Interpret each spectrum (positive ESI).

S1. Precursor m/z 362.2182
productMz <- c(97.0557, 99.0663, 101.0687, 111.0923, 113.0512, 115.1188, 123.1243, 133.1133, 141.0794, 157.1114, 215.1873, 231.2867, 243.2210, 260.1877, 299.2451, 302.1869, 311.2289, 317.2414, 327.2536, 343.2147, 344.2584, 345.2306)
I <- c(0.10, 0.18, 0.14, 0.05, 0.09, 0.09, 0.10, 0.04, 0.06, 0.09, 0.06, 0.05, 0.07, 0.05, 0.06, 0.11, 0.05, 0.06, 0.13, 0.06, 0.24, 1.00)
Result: Best ion formula, uncertain: C17H32NO7+. This scan alone may not settle the call. Some main peaks are unassigned, so the spectrum may be mixed. Elutes at 15.4 min.

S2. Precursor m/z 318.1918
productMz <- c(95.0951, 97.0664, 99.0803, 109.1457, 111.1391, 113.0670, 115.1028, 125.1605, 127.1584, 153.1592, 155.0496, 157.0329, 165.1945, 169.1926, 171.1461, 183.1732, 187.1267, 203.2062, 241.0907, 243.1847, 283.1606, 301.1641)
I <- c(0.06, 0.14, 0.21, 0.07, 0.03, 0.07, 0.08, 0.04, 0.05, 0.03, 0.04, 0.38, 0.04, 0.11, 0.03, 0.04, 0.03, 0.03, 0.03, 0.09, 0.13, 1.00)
label <- c(NA, NA, "C6H11O+", NA, NA, NA, NA, NA, NA, NA, "C11H7O+ (loss of C4H21NO5)", NA, NA, NA, NA, NA, NA, NA, NA, NA, NA, "C15H25O6+ (loss of NH3)")
Result: Ion C15H28NO6+, likely [M+NH4]+ of C15H24O6; structure open. This scan alone may not settle the call. (p = 0.87). Elutes at 15.4 min.

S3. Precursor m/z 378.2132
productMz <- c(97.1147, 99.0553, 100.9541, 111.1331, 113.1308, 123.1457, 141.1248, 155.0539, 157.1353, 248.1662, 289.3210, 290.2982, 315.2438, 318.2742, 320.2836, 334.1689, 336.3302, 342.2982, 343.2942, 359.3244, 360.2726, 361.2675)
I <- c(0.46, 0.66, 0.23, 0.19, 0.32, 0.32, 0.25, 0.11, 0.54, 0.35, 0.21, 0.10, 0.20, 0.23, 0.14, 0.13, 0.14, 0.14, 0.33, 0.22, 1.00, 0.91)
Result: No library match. No formula scored well. Small ions: 99.0553 C4H7N2O+. Elutes at 15.5 min.

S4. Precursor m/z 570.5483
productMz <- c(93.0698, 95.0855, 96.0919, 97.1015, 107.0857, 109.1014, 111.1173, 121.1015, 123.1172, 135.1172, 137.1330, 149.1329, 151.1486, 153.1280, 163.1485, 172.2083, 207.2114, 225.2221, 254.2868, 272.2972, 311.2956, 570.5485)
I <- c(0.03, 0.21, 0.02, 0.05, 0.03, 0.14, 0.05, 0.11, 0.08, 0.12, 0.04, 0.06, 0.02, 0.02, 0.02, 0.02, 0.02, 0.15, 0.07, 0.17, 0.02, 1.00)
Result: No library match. No formula scored well. Small ions: 163.1485 C12H19+, 153.1280 C10H17O+, 151.1486 C11H19+, 149.1329 C11H17+, 137.1330 C10H17+, 135.1172 C10H15+, 123.1172 C9H15+, 121.1015 C9H13+, 111.1173 C8H15+, 109.1014 C8H13+, 107.0857 C8H11+, 97.1015 C7H13+, 95.0855 C7H11+, 93.0698 C7H9+. Elutes at 15.5 min.

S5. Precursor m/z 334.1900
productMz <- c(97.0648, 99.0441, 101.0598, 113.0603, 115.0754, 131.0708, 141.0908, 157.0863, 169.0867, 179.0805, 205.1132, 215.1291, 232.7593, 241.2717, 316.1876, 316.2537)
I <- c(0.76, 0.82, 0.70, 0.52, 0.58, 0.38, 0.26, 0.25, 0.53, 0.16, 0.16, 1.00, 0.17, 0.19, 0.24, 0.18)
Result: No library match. No formula scored well. Small ions: 169.0867 C9H13O3+, 157.0863 C8H13O3+, 131.0708 C6H11O3+, 115.0754 C6H11O2+, 113.0603 C6H9O2+, 101.0598 C5H9O2+, 99.0441 C5H7O2+, 97.0648 C6H9O+. Elutes at 15.5 min.

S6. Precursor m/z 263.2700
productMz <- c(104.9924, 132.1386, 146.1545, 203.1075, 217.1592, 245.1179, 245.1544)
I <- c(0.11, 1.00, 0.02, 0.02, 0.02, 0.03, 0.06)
label <- c(NA, "C7H18NO+ (loss of C7H17NO)", NA, NA, NA, NA, NA)
Result: Best ion formula, uncertain: C14H35N2O2+. (p = 0.74). Elutes at 15.6 min.

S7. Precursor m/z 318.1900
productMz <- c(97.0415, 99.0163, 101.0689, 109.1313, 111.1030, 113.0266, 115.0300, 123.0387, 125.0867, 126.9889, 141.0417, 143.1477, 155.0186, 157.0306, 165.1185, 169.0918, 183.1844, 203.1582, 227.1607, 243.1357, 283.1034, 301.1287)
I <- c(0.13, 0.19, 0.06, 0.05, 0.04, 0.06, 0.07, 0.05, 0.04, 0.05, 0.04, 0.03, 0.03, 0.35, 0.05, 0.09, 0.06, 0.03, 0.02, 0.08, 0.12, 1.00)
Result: Ion formula C15H28NO6+; adduct and structure open. This scan alone may not settle the call. Some main peaks are unassigned, so the spectrum may be mixed. Elutes at 15.6 min.

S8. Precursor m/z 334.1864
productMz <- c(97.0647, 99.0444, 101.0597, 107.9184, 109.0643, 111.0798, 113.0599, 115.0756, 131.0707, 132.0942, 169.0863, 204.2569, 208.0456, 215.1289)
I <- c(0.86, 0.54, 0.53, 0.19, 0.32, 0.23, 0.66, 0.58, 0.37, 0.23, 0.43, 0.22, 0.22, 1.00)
label <- c("C6H9O+", "C5H7O2+", "C5H9O2+", NA, "C7H9O+", "C7H11O+", "C6H9O2+", "C6H11O2+", "C6H11O3+", "C10H12+•", "C9H13O3+ (loss of C6H15NO4)", NA, "C6H10NO7+ (loss of C9H18)", "C11H19O4+ (loss of C4H9NO3)")
Result: Best ion formula, uncertain: C15H28NO7+. The call may need more than this one scan. (p = 0.82). Elutes at 15.7 min.

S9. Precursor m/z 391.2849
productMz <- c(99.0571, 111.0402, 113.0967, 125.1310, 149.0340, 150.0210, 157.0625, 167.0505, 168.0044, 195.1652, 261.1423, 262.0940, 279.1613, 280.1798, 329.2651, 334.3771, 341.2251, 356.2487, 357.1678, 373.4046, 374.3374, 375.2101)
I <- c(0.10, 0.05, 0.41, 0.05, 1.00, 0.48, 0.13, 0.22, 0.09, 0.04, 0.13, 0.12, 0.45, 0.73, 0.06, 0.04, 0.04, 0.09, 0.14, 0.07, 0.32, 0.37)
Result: Best ion formula, uncertain: C24H39O4+. Some main peaks are unassigned, so the spectrum may be mixed. Elutes at 15.7 min.

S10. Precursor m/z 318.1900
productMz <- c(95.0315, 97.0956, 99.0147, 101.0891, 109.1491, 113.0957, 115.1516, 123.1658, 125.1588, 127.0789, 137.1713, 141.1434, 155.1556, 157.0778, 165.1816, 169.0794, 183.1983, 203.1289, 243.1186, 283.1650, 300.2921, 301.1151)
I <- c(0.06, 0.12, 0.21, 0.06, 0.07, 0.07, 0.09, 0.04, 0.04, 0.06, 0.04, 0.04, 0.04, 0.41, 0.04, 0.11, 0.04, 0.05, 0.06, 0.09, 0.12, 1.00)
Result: Ion formula C15H28NO6+; adduct and structure open. This scan alone may not settle the call. Some main peaks are unassigned, so the spectrum may be mixed. Elutes at 15.8 min.

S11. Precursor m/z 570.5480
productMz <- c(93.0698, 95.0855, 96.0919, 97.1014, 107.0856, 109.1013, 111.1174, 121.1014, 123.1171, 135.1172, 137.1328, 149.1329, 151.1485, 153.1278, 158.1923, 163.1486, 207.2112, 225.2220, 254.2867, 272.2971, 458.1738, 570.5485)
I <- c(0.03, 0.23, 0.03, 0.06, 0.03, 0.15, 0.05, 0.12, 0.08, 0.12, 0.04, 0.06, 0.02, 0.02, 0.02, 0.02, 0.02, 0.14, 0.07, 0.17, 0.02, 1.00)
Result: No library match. No formula scored well. Small ions: 163.1486 C12H19+, 153.1278 C10H17O+, 151.1485 C11H19+, 149.1329 C11H17+, 137.1328 C10H17+, 135.1172 C10H15+, 123.1171 C9H15+, 121.1014 C9H13+, 111.1174 C8H15+, 109.1013 C8H13+, 107.0856 C8H11+, 97.1014 C7H13+, 95.0855 C7H11+, 93.0698 C7H9+. Elutes at 15.9 min.

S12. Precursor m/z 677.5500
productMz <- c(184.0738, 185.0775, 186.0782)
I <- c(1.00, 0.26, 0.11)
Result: Reads as inorganic or metal-containing ion. This scan alone may not settle the call. (p = 0.74). Elutes at 15.9 min.

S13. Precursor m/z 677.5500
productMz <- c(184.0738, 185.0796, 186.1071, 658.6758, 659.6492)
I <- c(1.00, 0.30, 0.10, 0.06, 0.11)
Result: Reads as inorganic or metal-containing ion. This scan alone may not settle the call. (p = 0.72). Elutes at 15.9 min.

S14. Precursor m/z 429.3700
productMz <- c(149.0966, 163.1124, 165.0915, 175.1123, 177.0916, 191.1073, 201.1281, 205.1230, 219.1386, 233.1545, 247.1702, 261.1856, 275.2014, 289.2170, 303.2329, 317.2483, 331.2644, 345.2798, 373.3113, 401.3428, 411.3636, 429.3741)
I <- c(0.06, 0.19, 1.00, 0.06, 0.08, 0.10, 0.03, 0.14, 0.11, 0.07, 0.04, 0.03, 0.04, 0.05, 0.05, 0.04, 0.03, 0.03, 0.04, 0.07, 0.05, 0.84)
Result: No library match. Ranked ion formulas (unconfirmed): C24H49N2O4+, score 0.31. Small ions: 163.1124 C11H15O+, 149.0966 C10H13O+. Elutes at 15.9 min.

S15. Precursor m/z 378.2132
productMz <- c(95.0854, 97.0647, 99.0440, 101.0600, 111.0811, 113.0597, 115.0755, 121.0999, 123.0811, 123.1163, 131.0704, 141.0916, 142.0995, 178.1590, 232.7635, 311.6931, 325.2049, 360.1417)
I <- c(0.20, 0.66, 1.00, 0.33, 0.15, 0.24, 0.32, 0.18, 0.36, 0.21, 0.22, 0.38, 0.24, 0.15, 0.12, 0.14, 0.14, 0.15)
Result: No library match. Ranked ion formulas (unconfirmed): C17H32NO8+, score 0.68. The first would be C17H28O8 as [M+NH4]+. Assuming C17H32NO8+: fragments: 178.1590 C12H20N+, 141.0916 C8H13O2+, 131.0704 C6H11O3+, 123.1163 C9H15+, 123.0811 C8H11O+, 115.0755 C6H11O2+, 113.0597 C6H9O2+, 111.0811 C7H11O+, 101.0600 C5H9O2+, 99.0440 C5H7O2+, 97.0647 C6H9O+, 95.0854 C7H11+. Elutes at 16.0 min.

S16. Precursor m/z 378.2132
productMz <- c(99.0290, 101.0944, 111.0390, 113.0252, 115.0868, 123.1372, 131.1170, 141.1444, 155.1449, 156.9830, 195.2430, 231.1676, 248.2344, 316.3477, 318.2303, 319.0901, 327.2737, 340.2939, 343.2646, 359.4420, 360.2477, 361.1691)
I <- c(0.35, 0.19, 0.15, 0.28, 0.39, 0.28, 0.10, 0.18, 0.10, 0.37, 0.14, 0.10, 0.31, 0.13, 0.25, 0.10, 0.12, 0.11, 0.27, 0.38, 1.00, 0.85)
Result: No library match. No formula scored well. Small ions: 115.0868 C5H11N2O+. Elutes at 16.0 min.

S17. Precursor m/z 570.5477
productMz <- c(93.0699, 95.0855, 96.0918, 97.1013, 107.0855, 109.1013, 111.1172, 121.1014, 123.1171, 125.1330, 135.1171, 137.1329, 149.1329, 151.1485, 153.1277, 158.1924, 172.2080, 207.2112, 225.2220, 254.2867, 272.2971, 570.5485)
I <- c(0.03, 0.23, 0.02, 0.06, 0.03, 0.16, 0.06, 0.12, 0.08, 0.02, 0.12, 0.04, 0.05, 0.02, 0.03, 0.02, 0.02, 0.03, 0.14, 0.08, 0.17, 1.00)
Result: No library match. No formula scored well. Small ions: 153.1277 C10H17O+, 151.1485 C11H19+, 149.1329 C11H17+, 137.1329 C10H17+, 135.1171 C10H15+, 125.1330 C9H17+, 123.1171 C9H15+, 121.1014 C9H13+, 111.1172 C8H15+, 109.1013 C8H13+, 107.0855 C8H11+, 97.1013 C7H13+, 95.0855 C7H11+, 93.0699 C7H9+. Elutes at 16.0 min.

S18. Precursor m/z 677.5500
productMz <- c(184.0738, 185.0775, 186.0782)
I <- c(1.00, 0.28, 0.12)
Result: Reads as inorganic or metal-containing ion. This scan alone may not settle the call. (p = 0.76). Elutes at 16.1 min.

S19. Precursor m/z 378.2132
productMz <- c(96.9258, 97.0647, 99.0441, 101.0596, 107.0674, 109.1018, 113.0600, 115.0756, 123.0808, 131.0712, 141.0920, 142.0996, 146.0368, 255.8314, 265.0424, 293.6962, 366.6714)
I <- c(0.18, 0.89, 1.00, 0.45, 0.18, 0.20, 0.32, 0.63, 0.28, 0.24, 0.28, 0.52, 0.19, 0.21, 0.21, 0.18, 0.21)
label <- c(NA, "C6H9O+", "C5H7O2+", "C5H9O2+", NA, "C8H13+", "C6H9O2+", "C6H11O2+", "C8H11O+", "C6H11O3+", "C8H13O2+", NA, "C9H6O2+•", NA, NA, NA, NA)
Result: Best ion formula, uncertain: C17H32NO8+. The call may need more than this one scan. (p = 0.52). Elutes at 16.1 min.

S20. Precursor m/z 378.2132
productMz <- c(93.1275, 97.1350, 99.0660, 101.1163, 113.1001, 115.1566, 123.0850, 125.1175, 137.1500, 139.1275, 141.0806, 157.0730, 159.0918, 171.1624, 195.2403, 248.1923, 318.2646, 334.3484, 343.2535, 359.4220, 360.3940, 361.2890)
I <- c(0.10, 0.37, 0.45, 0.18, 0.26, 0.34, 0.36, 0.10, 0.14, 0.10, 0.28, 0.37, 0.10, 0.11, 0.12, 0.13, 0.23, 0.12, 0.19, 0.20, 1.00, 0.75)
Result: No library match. No formula scored well. Small ions: 159.0918 C10H11N2+, 99.0660 C3H7N4+. Elutes at 16.1 min.

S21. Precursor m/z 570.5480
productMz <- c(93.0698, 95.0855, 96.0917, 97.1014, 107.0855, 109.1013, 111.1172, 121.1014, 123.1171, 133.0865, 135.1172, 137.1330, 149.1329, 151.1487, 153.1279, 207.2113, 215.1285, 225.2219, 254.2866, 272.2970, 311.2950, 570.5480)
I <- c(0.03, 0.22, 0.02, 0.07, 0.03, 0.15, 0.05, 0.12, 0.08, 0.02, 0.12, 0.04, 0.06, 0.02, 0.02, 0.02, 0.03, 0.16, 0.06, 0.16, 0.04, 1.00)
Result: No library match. No formula scored well. Small ions: 153.1279 C10H17O+, 151.1487 C11H19+, 149.1329 C11H17+, 137.1330 C10H17+, 135.1172 C10H15+, 133.0865 C6H13O3+, 123.1171 C9H15+, 121.1014 C9H13+, 111.1172 C8H15+, 109.1013 C8H13+, 107.0855 C8H11+, 97.1014 C7H13+, 95.0855 C7H11+, 93.0698 C7H9+. Elutes at 16.2 min.

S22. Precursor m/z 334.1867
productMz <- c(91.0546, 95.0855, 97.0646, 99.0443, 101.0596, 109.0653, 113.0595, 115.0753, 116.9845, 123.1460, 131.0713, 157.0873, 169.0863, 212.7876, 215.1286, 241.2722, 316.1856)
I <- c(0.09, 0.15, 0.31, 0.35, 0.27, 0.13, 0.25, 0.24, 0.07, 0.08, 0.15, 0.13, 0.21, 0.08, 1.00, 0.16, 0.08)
label <- c("C7H7+", "C7H11+", "C6H9O+", "C5H7O2+", "C5H9O2+", "C7H9O+", "C6H9O2+", "C6H11O2+", NA, NA, "C6H11O3+", NA, "C9H13O3+ (loss of C6H15NO4)", NA, "C11H19O4+ (loss of C4H9NO3)", NA, NA)
Result: Best ion formula, uncertain: C15H28NO7+. The call may need more than this one scan. (p = 0.79). Elutes at 16.2 min.

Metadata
Sample origin: Homo sapiens
Instrument: LTQ Velos ETD
Run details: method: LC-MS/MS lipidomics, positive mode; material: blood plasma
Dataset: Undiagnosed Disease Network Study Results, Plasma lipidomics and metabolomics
